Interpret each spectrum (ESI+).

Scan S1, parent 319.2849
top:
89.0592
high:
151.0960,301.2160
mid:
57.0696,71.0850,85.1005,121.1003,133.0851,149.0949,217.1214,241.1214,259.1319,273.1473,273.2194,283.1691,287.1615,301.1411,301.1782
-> [M+H]+ of C18H38O4; probably Triethylene Glycol Monododecyl Ether, CCCCCCCCCCCCOCCOCCOCCO or a near isomer. Elutes at 95 s.
Assigned peaks: m/z 57.0696 C4H9+ | m/z 71.0850 C5H11+ | m/z 85.1005 C6H13+ | m/z 121.1003 C9H13+ | m/z 151.0960 C6H15O4+
Possible structures for C18H38O4 [M+H]+ (probability): Triethylene Glycol Monododecyl Ether, CCCCCCCCCCCCOCCOCCOCCO (0.29) | something else (0.71)

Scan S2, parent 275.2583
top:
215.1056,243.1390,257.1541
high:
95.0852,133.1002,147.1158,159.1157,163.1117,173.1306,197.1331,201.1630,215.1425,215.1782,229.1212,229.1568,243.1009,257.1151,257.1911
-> Ion formula probably C16H35O3+. The call may need more than this one scan. Elutes at 233 s.

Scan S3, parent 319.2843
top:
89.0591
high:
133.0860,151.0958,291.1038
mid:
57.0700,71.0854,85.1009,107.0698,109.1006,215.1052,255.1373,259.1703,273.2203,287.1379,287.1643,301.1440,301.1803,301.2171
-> [M+H]+ of C18H38O4; probably Triethylene Glycol Monododecyl Ether, CCCCCCCCCCCCOCCOCCOCCO or a near isomer. Class: Organooxygen compounds. Elutes at 364 s.
Assigned peaks: m/z 57.0700 C4H9+ | m/z 71.0854 C5H11+ | m/z 85.1009 C6H13+ | m/z 107.0698 C4H11O3+ | m/z 109.1006 C8H13+ | m/z 151.0958 C6H15O4+
Possible structures for C18H38O4 [M+H]+ (probability): Triethylene Glycol Monododecyl Ether, CCCCCCCCCCCCOCCOCCOCCO (0.29) | something else (0.71)

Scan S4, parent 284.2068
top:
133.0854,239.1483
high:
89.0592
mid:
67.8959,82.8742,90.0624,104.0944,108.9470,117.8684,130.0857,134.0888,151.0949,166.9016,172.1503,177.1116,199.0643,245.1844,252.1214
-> C12H30NO6+; most likely C12H26O6 as [M+NH4]+. No structure assigned. Class: Organooxygen compounds. A better scan would help confirm this. Elutes at 426 s.
Assigned peaks: m/z 89.0592 C4H9O2+ | m/z 151.0949 C6H15O4+ | m/z 239.1483 C10H23O6+ (loss of C2H7N)
Possible structures for C12H26O6 [M+NH4]+ (probability): 3,6,9,12,15-Pentaoxaheptadecan-1-ol, CCOCCOCCOCCOCCOCCO (0.39) | something else (0.61)

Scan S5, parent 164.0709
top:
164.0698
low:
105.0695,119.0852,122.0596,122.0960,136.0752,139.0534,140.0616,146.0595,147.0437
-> Ion formula probably C9H10NO2+. Elutes at 498 s.

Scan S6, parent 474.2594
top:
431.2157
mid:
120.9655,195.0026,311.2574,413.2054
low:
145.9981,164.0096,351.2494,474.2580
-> Tentatively the lipid LPE 16:1 (C21H42NO7P, [M+Na]+). Elutes at 528 s.
Assigned peaks: m/z 195.0026 C3H9NaO6P+ | m/z 311.2574 C19H35O3+ | m/z 413.2054 C19H35NaO6P+ (loss of C2H7NO) | m/z 431.2157 C19H37NaO7P+ (loss of C2H5N) | m/z 474.2580 C21H42NNaO7P+ (precursor)

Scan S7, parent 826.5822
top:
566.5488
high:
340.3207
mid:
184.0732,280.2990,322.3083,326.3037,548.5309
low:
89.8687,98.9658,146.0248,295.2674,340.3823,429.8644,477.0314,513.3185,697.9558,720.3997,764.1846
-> Tentatively the lipid PI-Cer 36:0;O3 (C42H84NO12P, [M+H]+). Elutes at 557 s.
Assigned peaks: m/z 184.0732 C5H15NO4P+ | m/z 280.2990 C19H38N+ | m/z 322.3083 C21H40NO+ | m/z 326.3037 C20H40NO2+ | m/z 340.3207 C21H42NO2+ | m/z 566.5488 C36H72NO3+

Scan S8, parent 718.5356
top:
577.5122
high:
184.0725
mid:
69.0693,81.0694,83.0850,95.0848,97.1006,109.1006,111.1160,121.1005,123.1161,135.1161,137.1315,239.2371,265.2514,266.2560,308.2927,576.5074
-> The ion is C39H77NO8P+. Class: Glycerophospholipids. Elutes at 631 s.
Assigned peaks: m/z 69.0693 C5H9+ | m/z 81.0694 C6H9+ | m/z 83.0850 C6H11+ | m/z 95.0848 C7H11+ | m/z 97.1006 C7H13+ | m/z 109.1006 C8H13+ | m/z 111.1160 C8H15+ | m/z 121.1005 C9H13+ | m/z 123.1161 C9H15+ | m/z 135.1161 C10H15+ | m/z 137.1315 C10H17+ | m/z 184.0725 C5H15NO4P+ | m/z 265.2514 C18H33O+ | m/z 308.2927 C20H38NO+ | m/z 576.5074 C33H71NO4P+

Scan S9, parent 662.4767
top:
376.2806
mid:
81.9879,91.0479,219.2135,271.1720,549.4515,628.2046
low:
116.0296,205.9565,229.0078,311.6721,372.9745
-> Ion formula probably C35H69NO8P+. Elutes at 650 s.

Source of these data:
MS platform: LTQ Orbitrap Elite
Sample metadata: run type: pooled QC
Project: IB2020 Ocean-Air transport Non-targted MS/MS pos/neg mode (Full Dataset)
